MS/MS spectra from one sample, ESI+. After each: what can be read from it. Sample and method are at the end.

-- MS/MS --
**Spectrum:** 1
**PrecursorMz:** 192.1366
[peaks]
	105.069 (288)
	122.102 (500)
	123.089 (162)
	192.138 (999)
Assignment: Ion formula C12H18NO+; adduct and structure open. This scan alone may not settle the call. Observed at 8.7 min.

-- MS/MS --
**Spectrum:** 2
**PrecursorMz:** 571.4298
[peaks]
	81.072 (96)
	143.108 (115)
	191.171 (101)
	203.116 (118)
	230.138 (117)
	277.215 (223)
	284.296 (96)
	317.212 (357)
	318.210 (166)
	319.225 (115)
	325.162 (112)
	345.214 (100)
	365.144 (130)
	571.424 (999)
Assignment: Small ions: 143.108 C8H15O2+. No formula scored well. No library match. Observed at 9.0 min.

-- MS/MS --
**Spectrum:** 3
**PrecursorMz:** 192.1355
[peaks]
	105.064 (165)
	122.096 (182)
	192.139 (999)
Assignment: [M+H]+ of C12H17NO; a weak lead is C4 0 N-Acyl 2-phenylethylamine, CCCC(=O)NCCc1ccccc1 or something close to it. This scan alone may not settle the call. Observed at 9.8 min.
Assigned peaks: 192.139 = C12H18NO+ (precursor) | 122.096 = C8H12N+
Candidates for C12H17NO [M+H]+, with the chance of each: C4 0 N-Acyl 2-phenylethylamine, CCCC(=O)NCCc1ccccc1: 44% | N-Phenethylisobutyramide, CC(C)C(=O)NCCc1ccccc1: 14% | none of these: 42%

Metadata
Organism or sample type: Homo sapiens
Acquired on: maXis
Preparation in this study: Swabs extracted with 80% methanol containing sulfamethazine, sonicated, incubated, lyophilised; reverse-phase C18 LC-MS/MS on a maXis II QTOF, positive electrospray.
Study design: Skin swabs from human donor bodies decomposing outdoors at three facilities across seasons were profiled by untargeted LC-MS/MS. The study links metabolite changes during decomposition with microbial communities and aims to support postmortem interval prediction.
Clinical group: deceased
Method: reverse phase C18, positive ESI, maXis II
Extract: 80% methanol
Material: skin swab
Treatment: decomposition of donor body outdoors
Project: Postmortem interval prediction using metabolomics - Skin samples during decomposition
